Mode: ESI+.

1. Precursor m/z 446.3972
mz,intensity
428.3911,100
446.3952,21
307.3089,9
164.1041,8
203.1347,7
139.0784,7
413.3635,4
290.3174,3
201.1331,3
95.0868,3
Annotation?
Tentative formulas, best first: C29H52NO2+ (score 0.53, explains 39%). The first would be C29H51NO2 as [M+H]+. Elutes at 5.0 min.

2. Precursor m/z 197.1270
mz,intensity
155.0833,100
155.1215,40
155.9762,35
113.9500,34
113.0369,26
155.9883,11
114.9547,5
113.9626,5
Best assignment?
Ion formula probably C10H17N2O2+. The call may need more than this one scan. Elutes at 5.1 min.

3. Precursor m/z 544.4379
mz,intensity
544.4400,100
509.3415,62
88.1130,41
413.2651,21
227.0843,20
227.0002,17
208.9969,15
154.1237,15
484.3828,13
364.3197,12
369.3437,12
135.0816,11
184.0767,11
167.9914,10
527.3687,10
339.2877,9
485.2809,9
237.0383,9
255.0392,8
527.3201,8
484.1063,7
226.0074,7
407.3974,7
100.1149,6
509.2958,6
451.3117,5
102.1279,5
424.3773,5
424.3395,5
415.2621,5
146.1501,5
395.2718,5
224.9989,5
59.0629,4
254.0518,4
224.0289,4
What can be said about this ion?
Low-mass fragments fit 154.1237 C9H16NO+, 135.0816 C9H11O+, 102.1279 C6H16N+, 88.1130 C5H14N+. Elutes at 5.2 min.

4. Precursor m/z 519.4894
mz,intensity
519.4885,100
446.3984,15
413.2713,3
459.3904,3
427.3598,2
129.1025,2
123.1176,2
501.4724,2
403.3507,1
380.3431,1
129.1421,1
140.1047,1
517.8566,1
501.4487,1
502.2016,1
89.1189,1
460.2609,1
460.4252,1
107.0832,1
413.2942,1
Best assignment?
Tentative formulas, best first: C33H63N2O2+ (score 0.20, explains 33%). Low-mass fragments fit 123.1176 C9H15+. Elutes at 5.3 min.

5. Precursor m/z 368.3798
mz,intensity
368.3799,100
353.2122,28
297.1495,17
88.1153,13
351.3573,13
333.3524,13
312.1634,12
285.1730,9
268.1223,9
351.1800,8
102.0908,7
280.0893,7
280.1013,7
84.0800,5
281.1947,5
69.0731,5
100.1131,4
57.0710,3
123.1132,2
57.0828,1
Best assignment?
Low-mass fragments fit 100.1131 C6H14N+, 84.0800 C5H10N+, 57.0710 C4H9+. Elutes at 5.4 min.

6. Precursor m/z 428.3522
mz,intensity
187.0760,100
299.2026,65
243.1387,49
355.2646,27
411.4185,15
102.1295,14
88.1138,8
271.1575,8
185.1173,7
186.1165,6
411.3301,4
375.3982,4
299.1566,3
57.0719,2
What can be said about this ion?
Tentative formulas, best first: C28H46NO2+ (score 0.82, explains 62%). The first would be C28H45NO2 as [M+H]+. Assuming C28H46NO2+: assigned ions: 411.3301 C28H43O2+, 355.2646 C24H35O2+, 299.2026 C20H27O2+, 243.1387 C16H19O2+, 187.0760 C12H11O2+. Elutes at 5.5 min.

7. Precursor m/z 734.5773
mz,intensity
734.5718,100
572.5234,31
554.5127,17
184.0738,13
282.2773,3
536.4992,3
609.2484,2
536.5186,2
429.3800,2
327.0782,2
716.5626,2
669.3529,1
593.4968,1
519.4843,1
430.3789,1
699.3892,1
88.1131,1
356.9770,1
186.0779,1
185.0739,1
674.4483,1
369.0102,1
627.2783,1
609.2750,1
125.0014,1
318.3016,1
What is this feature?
Losses from the precursor: C6H10O5 to 572.5234, C6H12O6 to 554.5127. Elutes at 5.7 min.

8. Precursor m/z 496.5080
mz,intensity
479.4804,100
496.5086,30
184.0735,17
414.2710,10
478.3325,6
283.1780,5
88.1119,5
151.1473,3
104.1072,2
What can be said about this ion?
The ion is C32H66NO2+. A better scan would help confirm this. Elutes at 5.7 min.

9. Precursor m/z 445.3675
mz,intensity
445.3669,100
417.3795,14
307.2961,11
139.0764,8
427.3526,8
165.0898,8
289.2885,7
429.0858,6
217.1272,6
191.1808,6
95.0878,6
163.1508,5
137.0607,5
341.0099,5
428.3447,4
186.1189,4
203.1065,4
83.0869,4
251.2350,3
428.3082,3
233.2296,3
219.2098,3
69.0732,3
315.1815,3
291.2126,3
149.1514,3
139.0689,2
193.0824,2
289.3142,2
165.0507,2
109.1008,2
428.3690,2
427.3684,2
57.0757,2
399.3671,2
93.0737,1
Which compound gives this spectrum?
Ion formula probably C29H49O3+. Elutes at 6.8 min.

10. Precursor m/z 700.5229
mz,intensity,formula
700.5276,100,C39H75NO7P+ precursor
337.2743,55,C21H37O3+
364.2625,22,
559.5079,16,C37H67O3+
355.0692,9,
371.1031,8,
445.1196,5,
460.2858,4,C23H43NO6P+
281.0553,3,
341.0261,3,
266.9987,3,
551.5099,3,
266.2837,2,
341.0125,2,
336.2081,2,
429.0879,2,
279.2682,1,
438.2963,1,
297.0889,1,
263.2427,1,
427.3083,1,
Identity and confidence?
Tentatively the lipid PE O-34:3 (C39H74NO7P, [M+H]+). Estimated probability 0.55. Elutes at 6.8 min.

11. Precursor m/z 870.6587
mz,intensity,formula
812.6136,100,C46H87NO8P+ loss of C3H6O
184.0733,12,C5H15NO4P+
811.5281,8,
687.5316,6,C39H76O7P+
787.6031,6,C48H84O6P+ loss of CH9NO3
What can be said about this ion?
Tentatively the lipid PS 43:1 (C49H94NO10P, [M+H-H2O]+). Estimated probability 0.53. Elutes at 7.2 min.

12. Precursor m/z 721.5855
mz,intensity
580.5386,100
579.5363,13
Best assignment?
Tentative formulas, best first: C39H82N2O7P+ (score 0.19, explains 93%). Elutes at 7.3 min.

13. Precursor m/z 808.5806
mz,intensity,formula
808.5864,100,C44H84NNaO8P+ precursor
749.5104,11,C41H75NaO8P+ loss of C3H9N
625.5157,11,
667.5960,5,
184.0735,2,
603.5344,2,
146.9839,1,C4H4O4P+
665.5872,1,
749.5673,1,
Annotation?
Ion formula probably C44H84NNaO8P+. Estimated probability 0.64. Elutes at 7.8 min.

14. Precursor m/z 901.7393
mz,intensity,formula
814.6339,100,C46H89NO8P+ loss of C5H13N
184.0731,9,C5H15NO4P+
800.6382,3,
843.6730,3,
What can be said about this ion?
Ion formula probably C51H102N2O8P+. Elutes at 7.8 min.

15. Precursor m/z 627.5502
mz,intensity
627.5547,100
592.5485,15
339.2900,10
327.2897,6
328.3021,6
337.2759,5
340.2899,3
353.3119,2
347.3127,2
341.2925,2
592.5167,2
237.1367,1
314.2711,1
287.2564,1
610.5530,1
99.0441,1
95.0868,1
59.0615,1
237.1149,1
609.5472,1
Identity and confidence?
Losses from the precursor: H2O + NH3 to 592.5167. Low-mass fragments fit 95.0868 C7H11+, 59.0615 C2H7N2+. Elutes at 8.1 min.

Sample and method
Species: Mus musculus
Study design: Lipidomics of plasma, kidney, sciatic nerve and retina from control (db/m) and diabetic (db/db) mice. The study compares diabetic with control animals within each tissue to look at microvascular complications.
This injection: genotype: db/m; health: control; material: plasma; enos background: +/+
Project: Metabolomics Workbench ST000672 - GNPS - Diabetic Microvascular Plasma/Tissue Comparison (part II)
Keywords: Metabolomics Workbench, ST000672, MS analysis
